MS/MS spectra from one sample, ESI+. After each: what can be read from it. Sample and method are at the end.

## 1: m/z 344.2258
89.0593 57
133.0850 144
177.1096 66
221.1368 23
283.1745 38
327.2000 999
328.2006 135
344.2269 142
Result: [M+NH4]+ of C14H30O8: heptaethylene glycol, OCCOCCOCCOCCOCCOCCOCCO. Class: Organooxygen compounds. This scan alone may not settle the call. Estimated probability 0.91. Observed at 2.3 min.
Assigned peaks: 89.0593: C4H9O2+; 133.0850: C6H13O3+; 327.2000: C14H31O8+ (loss of NH3); 344.2269: precursor
Possible structures for C14H30O8 [M+NH4]+ (probability): heptaethylene glycol, OCCOCCOCCOCCOCCOCCOCCO: 91%; none of these: 9%

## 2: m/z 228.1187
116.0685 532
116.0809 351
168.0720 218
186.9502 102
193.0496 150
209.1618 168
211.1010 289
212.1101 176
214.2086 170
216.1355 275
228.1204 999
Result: Tentative composition C9H19NNaO4+. Another ion of the same compound would help confirm this. Some main peaks are unassigned, so the spectrum may be mixed. Observed at 1.8 min.

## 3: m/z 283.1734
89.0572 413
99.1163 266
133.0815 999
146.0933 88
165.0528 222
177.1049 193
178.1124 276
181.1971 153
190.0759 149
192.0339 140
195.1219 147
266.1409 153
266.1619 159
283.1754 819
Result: Composition C12H27O7+; not identified further. This scan alone may not settle the call. Some main peaks are unassigned, so the spectrum may be mixed. Observed at 2.0 min.

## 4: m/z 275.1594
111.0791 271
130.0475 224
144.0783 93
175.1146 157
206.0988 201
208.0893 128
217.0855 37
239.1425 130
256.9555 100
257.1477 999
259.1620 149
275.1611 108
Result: [M+H]+ of C12H22N2O5; best candidate, uncertain: N(2)-(3-hydroxy-3-methylhexanoyl)-glutamine, CCCC(C)(O)CC(=O)NC(CCC(N)=O)C(=O)O. Class: Carboxylic acids and derivatives. This scan alone may not settle the call. Estimated probability 0.55. Observed at 1.9 min.
Assigned peaks: 111.0791: C7H11O+; 257.1477: C12H21N2O4+ (loss of H2O); 275.1611: precursor
Possible structures for C12H22N2O5 [M+H]+ (probability): N(2)-(3-hydroxy-3-methylhexanoyl)-glutamine, CCCC(C)(O)CC(=O)NC(CCC(N)=O)C(=O)O: 55%; none of these: 45%

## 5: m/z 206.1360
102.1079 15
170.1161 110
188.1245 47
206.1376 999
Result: [M+H]+ of C9H19NO4; best candidate, uncertain: Dexpanthenol, CC(C)(CO)C(O)C(=O)NCCCO. This scan alone may not settle the call. Estimated probability 0.58. Observed at 2.2 min.
Assigned peaks: 170.1161: C9H16NO2+ (loss of 2 H2O); 206.1376: precursor
Possible structures for C9H19NO4 [M+H]+ (probability): Dexpanthenol, CC(C)(CO)C(O)C(=O)NCCCO: 58%; CC(O)CNC(=O)C(O)C(C)(C)CO (in silico): 5%; none of these: 37%

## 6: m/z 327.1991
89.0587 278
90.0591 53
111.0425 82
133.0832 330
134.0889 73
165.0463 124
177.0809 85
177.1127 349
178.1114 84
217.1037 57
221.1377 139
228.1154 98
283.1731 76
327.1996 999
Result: Composition C14H31O8+; not identified further. This scan alone may not settle the call. Observed at 2.3 min.

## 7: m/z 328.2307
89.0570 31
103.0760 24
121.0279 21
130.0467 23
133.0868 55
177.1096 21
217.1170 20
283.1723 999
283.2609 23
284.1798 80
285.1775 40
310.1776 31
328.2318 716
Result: [M+NH4]+ of C14H30O7; best candidate, uncertain: CCOCCOCCOCCOCCOCCOCCO. Class: Organooxygen compounds. This scan alone may not settle the call. Estimated probability 0.56. Observed at 2.1 min.
Assigned peaks: 133.0868: C6H13O3+; 283.1723: C12H27O7+ (loss of C2H7N); 328.2318: precursor
Possible structures for C14H30O7 [M+NH4]+ (probability): CCOCCOCCOCCOCCOCCOCCO: 56%; none of these: 44%

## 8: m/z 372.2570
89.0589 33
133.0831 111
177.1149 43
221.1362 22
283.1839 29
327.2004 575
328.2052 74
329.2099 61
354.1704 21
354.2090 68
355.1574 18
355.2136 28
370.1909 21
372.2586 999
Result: Mass differences fit C2H7N to 327.2004. Low-mass fragments fit 89.0589 C4H9O2+. Observed at 2.3 min.

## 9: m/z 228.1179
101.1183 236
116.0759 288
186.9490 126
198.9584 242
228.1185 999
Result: Composition C9H19NNaO4+; not identified further. Another ion of the same compound would help confirm this. Observed at 1.9 min.

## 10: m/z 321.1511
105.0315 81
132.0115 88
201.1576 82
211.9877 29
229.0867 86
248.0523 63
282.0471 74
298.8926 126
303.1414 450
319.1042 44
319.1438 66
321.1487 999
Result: Mass differences fit H2O to 303.1414. Observed at 2.0 min.

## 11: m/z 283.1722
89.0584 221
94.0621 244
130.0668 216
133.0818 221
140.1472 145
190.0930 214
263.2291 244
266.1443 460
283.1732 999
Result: Composition C12H27O7+; not identified further. This scan alone may not settle the call. Observed at 1.9 min.

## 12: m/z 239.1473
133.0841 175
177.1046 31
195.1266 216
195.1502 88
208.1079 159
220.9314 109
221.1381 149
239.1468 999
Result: Composition C10H23O6+; not identified further. This scan alone may not settle the call. Observed at 1.8 min.

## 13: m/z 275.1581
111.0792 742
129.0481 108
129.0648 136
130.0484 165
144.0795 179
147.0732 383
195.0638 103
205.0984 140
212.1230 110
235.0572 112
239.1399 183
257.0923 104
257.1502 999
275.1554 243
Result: [M+H]+ of C12H22N2O5; best candidate, uncertain: N(2)-(3-hydroxy-3-methylhexanoyl)-glutamine, CCCC(C)(O)CC(=O)NC(CCC(N)=O)C(=O)O. Class: Carboxylic acids and derivatives. This scan alone may not settle the call. Estimated probability 0.55. Observed at 2.0 min.
Assigned peaks: 111.0792: C7H11O+; 129.0648: C5H9N2O2+; 130.0484: C5H8NO3+; 144.0795: C10H10N+; 205.0984: C11H13N2O2+ (loss of CH10O3); 239.1399: C12H19N2O3+ (loss of 2 H2O); 257.1502: C12H21N2O4+ (loss of H2O)
Possible structures for C12H22N2O5 [M+H]+ (probability): N(2)-(3-hydroxy-3-methylhexanoyl)-glutamine, CCCC(C)(O)CC(=O)NC(CCC(N)=O)C(=O)O: 55%; none of these: 45%

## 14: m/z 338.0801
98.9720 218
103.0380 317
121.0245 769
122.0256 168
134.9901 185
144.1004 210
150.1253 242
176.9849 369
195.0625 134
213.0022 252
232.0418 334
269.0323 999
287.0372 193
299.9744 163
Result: Formula candidates: C14H16N3O5S+ 0.59. If right, neutral C14H15N3O5S, [M+H]+. If C14H16N3O5S+: fragment formulas: 232.0418 C12H10NO2S+, 176.9849 C5H5O5S+, 121.0245 C2H5N2O4+, 103.0380 C4H7O3+. Observed at 2.1 min.

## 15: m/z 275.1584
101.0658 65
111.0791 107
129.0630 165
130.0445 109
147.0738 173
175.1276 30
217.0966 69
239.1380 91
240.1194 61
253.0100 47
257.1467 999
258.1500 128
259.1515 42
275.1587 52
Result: Tentative composition C12H23N2O5+. Another ion of the same compound would help confirm this. Estimated probability 0.64. Observed at 2.0 min.
Assigned peaks: 111.0791: C7H11O+; 239.1380: C12H19N2O3+ (loss of 2 H2O); 257.1467: C12H21N2O4+ (loss of H2O); 275.1587: precursor

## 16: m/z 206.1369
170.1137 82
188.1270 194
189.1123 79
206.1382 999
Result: Ion C9H20NO4+, likely [M+H]+ of C9H19NO4; structure open. Estimated probability 0.83. Observed at 2.3 min.
Assigned peaks: 188.1270: C9H18NO3+ (loss of H2O); 189.1123: C9H17O4+ (loss of NH3); 206.1382: precursor
Possible structures for C9H19NO4 [M+H]+ (probability): Dexpanthenol, CC(C)(CO)C(O)C(=O)NCCCO: 37%; 2-propylazepane-3,4,5,6-tetrol, CCCC1NCC(O)C(O)C(O)C1O: 9%; 2-(hydroxymethyl)-6-propylpiperidine-3,4,5-triol, CCCC1NC(CO)C(O)C(O)C1O: 7%; CCCC(O)C1NC(CO)C(O)C1O: 4%; none of these: 43%

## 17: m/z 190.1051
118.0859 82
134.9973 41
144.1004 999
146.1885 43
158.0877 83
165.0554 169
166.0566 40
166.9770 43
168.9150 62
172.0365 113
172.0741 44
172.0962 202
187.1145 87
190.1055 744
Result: Composition C8H16NO4+; not identified further. This scan alone may not settle the call. Estimated probability 0.95. Observed at 2.1 min.
Assigned peaks: 118.0859: C5H12NO2+ (loss of C3H4O2); 144.1004: C7H14NO2+ (loss of CH2O2); 172.0962: C8H14NO3+ (loss of H2O); 190.1055: precursor

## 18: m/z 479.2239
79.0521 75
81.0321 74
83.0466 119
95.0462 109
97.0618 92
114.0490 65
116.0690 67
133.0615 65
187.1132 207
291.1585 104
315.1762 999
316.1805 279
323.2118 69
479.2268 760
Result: Tentative composition C20H40KO10+. Another ion of the same compound would help confirm this. Observed at 2.3 min.

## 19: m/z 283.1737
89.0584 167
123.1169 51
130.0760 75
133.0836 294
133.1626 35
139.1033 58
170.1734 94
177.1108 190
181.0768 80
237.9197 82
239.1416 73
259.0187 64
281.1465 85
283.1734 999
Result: Tentative composition C12H27O7+. Observed at 2.2 min.

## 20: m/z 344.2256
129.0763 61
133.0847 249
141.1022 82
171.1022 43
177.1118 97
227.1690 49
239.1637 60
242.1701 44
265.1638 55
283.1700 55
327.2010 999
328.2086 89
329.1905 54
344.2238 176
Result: [M+NH4]+ of C14H30O8: heptaethylene glycol, OCCOCCOCCOCCOCCOCCOCCO. Class: Organooxygen compounds. This scan alone may not settle the call. Estimated probability 0.91. Observed at 2.2 min.
Assigned peaks: 133.0847: C6H13O3+; 171.1022: C9H15O3+; 177.1118: C8H17O4+; 265.1638: C12H25O6+ (loss of C2H9NO2); 327.2010: C14H31O8+ (loss of NH3); 344.2238: precursor
Possible structures for C14H30O8 [M+NH4]+ (probability): heptaethylene glycol, OCCOCCOCCOCCOCCOCCOCCO: 91%; none of these: 9%

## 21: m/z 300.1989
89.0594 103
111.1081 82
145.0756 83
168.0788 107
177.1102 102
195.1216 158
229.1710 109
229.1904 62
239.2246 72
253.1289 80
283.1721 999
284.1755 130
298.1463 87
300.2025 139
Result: Mass differences fit NH3 to 283.1721. Low-mass fragments fit 89.0594 C4H9O2+. Formula candidates: C19H26NO2+ 0.29. Observed at 1.9 min.

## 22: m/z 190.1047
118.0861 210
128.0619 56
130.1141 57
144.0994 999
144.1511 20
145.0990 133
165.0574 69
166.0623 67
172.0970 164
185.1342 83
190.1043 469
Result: Mass differences fit CH2O2 to 144.0994. Low-mass fragments fit 118.0861 C5H12NO2+. Observed at 2.1 min.

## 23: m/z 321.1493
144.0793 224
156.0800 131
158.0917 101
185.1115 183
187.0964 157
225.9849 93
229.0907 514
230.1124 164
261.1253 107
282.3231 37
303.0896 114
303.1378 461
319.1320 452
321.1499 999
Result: Mass differences fit H2O to 303.1378. Formula candidates: C13H25N2O5S+ 0.14. Observed at 2.0 min.

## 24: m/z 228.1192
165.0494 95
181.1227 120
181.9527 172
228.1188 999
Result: Tentative composition C9H19NNaO4+. Another ion of the same compound would help confirm this. Observed at 2.2 min.

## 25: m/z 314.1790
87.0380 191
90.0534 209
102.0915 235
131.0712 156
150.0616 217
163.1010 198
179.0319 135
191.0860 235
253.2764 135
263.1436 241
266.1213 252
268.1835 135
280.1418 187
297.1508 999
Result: Composition C12H28NO8+; not identified further. This scan alone may not settle the call. Estimated probability 0.96. Observed at 2.2 min.
Assigned peaks: 131.0712: C6H11O3+; 266.1213: C10H20NO7+ (loss of C2H8O); 280.1418: C11H22NO7+ (loss of CH6O); 297.1508: C12H25O8+ (loss of NH3)

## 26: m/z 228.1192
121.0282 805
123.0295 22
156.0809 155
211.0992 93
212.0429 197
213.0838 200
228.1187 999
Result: Tentative composition C9H19NNaO4+. Another ion of the same compound would help confirm this. Observed at 2.1 min.

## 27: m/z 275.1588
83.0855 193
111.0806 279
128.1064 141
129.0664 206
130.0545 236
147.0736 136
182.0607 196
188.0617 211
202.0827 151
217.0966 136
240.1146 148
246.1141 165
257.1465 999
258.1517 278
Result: [M+H]+ of C12H22N2O5; best candidate, uncertain: N(2)-(3-hydroxy-3-methylhexanoyl)-glutamine, CCCC(C)(O)CC(=O)NC(CCC(N)=O)C(=O)O. Class: Carboxylic acids and derivatives. Estimated probability 0.55. Observed at 2.0 min.
Assigned peaks: 83.0855: C6H11+; 111.0806: C7H11O+; 128.1064: C7H14NO+; 129.0664: C5H9N2O2+; 257.1465: C12H21N2O4+ (loss of H2O)
Possible structures for C12H22N2O5 [M+H]+ (probability): N(2)-(3-hydroxy-3-methylhexanoyl)-glutamine, CCCC(C)(O)CC(=O)NC(CCC(N)=O)C(=O)O: 55%; none of these: 45%

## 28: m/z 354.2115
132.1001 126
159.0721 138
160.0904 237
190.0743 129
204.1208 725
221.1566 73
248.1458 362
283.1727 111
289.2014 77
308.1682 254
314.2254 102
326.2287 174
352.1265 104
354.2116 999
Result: Composition C15H32NO8+; not identified further. This scan alone may not settle the call. Observed at 2.2 min.

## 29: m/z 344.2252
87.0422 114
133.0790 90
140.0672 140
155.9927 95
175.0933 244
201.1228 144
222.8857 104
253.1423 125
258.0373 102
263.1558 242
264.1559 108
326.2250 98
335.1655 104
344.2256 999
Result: Tentative composition C14H34NO8+. This scan alone may not settle the call. Observed at 2.0 min.

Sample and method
Species: Homo sapiens
Mass spectrometer: maXis
Preparation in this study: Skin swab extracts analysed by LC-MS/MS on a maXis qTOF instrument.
Sample: material: skin swab extract
Title: skin swabs
